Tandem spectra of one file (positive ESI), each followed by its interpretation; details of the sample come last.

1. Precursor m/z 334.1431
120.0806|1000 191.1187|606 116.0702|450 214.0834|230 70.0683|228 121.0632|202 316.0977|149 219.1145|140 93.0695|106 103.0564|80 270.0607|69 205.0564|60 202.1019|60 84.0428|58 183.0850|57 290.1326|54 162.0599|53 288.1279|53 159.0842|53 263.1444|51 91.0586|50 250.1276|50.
Peaks explained: 263.1444 C19H19O+, 120.0806 C8H10N+, 116.0702 C5H10NO2+, 93.0695 C7H9+. Ion C21H20NO3+, likely [M+H]+ of C21H19NO3; structure open. Class: Carboxylic acids and derivatives. Confidence 0.90. Elutes at 507 s.
Chance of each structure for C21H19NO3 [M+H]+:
CC(=O)NC(Cc1ccccc1)C(=O)Oc1ccc2ccccc2c1: 0.50
2-[(2-naphthalen-2-ylacetyl)amino]-3-phenylpropanoic acid, O=C(Cc1ccc2ccccc2c1)NC(Cc1ccccc1)C(=O)O: 0.04
not listed: 0.46

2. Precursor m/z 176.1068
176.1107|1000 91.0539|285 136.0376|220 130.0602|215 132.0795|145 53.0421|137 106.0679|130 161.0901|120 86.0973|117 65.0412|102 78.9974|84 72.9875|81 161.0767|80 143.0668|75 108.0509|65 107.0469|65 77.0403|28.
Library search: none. No formula scored well. Fragments with one fitting formula: 91.0539 C7H7+, 86.0973 C5H12N+. Often a marker: 91.0539 (benzyl or tropylium), 86.0973 (leucine or isoleucine immonium); isomers are possible. Elutes at 508 s.

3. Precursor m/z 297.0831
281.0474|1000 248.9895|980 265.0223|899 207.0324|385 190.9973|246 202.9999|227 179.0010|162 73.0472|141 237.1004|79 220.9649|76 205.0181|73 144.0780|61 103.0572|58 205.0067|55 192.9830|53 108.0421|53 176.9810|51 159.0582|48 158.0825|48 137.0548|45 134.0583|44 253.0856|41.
Likely siloxane background ion. Confidence 0.95. Elutes at 508 s.

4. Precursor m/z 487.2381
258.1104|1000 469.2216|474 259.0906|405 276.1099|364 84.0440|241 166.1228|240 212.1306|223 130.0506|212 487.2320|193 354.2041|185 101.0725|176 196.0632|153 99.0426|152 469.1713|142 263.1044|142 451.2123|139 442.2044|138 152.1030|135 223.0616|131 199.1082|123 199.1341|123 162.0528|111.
Ion formula probably C21H35N4O9+. This spectrum alone may not be enough to confirm it. Confidence 0.60. Elutes at 511 s.

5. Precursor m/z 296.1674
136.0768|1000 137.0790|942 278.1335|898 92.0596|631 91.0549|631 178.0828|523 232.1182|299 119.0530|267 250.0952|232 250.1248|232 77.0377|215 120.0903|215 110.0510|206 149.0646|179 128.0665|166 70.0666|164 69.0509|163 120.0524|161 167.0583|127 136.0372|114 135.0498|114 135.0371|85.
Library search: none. No formula scored well. Fragments with one fitting formula: 136.0768 C8H10NO+, 91.0549 C7H7+. Often a marker: 136.0768 (tyrosine immonium), 91.0549 (benzyl or tropylium); isomers are possible. Elutes at 513 s.

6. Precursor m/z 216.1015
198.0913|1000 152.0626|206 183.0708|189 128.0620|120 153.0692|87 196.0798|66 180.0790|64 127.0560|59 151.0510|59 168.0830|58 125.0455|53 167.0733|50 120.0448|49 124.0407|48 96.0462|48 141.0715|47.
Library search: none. Ranked ion formulas (unconfirmed): C13H14NO2+, score 0.96. If right, neutral C13H13NO2, [M+H]+. Under C13H14NO2+: fragment formulas: 198.0913 C13H12NO+, 153.0692 C12H9+, 120.0448 C7H6NO+. Neutral losses: H2O to 198.0913. Elutes at 514 s.

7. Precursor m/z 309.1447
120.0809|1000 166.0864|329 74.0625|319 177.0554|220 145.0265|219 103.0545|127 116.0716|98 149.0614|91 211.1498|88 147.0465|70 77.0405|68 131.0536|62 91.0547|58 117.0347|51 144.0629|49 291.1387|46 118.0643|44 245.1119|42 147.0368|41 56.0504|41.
Ion C15H21N2O5+, likely [M+H]+ of C15H20N2O5; structure open. Class: Carboxylic acids and derivatives. Confidence 0.87. Elutes at 515 s.

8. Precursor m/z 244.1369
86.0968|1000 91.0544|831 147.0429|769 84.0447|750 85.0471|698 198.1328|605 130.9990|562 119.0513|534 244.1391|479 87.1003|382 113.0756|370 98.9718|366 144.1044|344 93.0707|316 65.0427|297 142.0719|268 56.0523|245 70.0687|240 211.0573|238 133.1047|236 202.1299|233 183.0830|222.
Ion formula probably C11H19N2O4+. What was isolated is the M+1 isotope of that ion. Elutes at 518 s.

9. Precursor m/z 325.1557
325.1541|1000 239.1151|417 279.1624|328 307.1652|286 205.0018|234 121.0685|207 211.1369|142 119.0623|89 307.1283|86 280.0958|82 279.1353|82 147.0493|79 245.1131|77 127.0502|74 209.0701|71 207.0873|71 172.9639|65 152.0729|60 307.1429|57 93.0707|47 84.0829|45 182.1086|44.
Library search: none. No formula scored well. Fragments with one fitting formula: 127.0502 C5H7N2O2+, 93.0707 C7H9+. Elutes at 519 s.

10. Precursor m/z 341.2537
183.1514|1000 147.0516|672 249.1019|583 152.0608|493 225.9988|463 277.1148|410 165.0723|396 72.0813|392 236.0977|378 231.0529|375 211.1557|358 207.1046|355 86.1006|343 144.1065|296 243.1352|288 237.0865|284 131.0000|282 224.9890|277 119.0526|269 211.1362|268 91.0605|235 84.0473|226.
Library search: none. No formula scored well. Fragments with one fitting formula: 72.0813 C4H10N+. Elutes at 519 s.

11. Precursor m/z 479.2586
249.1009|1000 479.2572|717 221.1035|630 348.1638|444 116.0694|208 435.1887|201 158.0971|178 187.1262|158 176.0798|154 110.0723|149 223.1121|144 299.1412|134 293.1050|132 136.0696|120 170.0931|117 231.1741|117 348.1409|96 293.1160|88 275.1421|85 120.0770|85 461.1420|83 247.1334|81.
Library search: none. No formula scored well. Fragments with one fitting formula: 158.0971 C11H12N+. Elutes at 519 s.

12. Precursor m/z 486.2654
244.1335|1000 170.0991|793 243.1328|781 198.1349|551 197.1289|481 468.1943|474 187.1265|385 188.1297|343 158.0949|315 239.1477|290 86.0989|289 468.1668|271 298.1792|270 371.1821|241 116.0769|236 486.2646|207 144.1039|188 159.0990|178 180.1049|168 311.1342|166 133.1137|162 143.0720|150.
Ion formula probably C22H37N4O8+. What was isolated is the M+1 isotope of that ion. Confidence 0.65. Elutes at 519 s.

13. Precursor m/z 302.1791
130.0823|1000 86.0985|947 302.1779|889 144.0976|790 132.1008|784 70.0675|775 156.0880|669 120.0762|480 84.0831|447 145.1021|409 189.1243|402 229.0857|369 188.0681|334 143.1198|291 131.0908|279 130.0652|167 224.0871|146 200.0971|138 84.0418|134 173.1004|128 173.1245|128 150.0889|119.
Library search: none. No formula scored well. Elutes at 520 s.

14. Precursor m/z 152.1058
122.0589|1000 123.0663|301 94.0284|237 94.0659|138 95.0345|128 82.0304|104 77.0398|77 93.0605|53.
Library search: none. No formula scored well. Fragments with one fitting formula: 95.0345 C3H3N4+, 94.0659 C6H8N+. Elutes at 521 s.

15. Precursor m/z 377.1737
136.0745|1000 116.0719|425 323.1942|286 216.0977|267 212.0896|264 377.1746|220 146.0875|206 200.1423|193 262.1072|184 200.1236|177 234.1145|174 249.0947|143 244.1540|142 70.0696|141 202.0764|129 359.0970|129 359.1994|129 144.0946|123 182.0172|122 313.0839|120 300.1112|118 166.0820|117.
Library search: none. No formula scored well. Fragments with one fitting formula: 116.0719 C5H10NO2+. Elutes at 521 s.

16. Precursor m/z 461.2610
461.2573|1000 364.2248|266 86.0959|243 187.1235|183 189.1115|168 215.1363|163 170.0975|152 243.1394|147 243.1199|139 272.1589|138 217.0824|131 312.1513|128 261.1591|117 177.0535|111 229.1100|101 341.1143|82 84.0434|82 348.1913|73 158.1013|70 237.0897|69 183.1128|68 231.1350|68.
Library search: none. No formula scored well. Fragments with one fitting formula: 170.0975 C12H12N+, 86.0959 C5H12N+. Often a marker: 86.0959 (leucine or isoleucine immonium); isomers are possible. Elutes at 522 s.

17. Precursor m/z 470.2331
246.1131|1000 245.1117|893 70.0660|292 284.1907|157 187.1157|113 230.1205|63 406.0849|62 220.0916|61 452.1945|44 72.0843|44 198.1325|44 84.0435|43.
Ion C21H33N4O8+, likely [M+H]+ of C21H32N4O8; structure open. What was isolated is the M+1 isotope of that ion. Confidence 0.84. Elutes at 523 s.

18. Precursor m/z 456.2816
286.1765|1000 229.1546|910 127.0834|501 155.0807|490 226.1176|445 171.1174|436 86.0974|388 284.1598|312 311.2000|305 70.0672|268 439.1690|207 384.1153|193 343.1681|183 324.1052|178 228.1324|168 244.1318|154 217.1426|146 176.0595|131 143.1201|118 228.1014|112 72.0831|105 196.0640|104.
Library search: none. No formula scored well. Fragments with one fitting formula: 171.1174 C13H15+, 86.0974 C5H12N+. Often a marker: 86.0974 (leucine or isoleucine immonium); isomers are possible. Elutes at 525 s.

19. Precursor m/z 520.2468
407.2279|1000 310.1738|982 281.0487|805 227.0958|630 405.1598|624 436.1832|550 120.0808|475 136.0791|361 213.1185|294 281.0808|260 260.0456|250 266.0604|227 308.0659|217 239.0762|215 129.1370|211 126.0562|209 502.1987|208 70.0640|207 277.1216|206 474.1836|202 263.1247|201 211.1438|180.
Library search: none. No formula scored well. Fragments with one fitting formula: 126.0562 C6H8NO2+, 120.0808 C8H10N+. Often a marker: 120.0808 (phenylalanine immonium); isomers are possible. Elutes at 528 s.

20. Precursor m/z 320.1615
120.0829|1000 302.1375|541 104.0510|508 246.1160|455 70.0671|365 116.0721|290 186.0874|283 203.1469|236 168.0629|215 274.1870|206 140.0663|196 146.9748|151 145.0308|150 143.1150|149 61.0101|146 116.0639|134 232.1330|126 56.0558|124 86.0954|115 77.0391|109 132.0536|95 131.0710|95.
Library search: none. No formula scored well. Fragments with one fitting formula: 131.0710 C6H11O3+, 86.0954 C5H12N+, 77.0391 C6H5+. Elutes at 529 s.

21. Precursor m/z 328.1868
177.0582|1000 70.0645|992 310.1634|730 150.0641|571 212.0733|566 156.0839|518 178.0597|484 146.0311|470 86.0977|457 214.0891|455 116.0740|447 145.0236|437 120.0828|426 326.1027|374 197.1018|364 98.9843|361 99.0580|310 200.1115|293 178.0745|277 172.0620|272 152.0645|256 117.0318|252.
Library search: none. No formula scored well. Fragments with one fitting formula: 70.0645 C4H8N+. Often a marker: 70.0645 (proline immonium); isomers are possible. Elutes at 529 s.

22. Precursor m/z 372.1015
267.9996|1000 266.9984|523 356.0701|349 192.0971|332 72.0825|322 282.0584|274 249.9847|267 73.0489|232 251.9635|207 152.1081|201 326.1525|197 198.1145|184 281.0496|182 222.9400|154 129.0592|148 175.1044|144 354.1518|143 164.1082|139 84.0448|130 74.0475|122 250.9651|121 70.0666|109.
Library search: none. No formula scored well. Fragments with one fitting formula: 164.1082 C10H14NO+, 152.1081 C9H14NO+, 84.0448 C4H6NO+. Elutes at 530 s.

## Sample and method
Source given for the study: vinegar
Mass spectrometer: Agilent 5977B,  TripleTOF5600
Material: commercial vinegar
Title: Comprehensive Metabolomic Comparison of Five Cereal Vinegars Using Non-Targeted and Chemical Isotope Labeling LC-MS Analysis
Tags: GC-MS, LC-MS
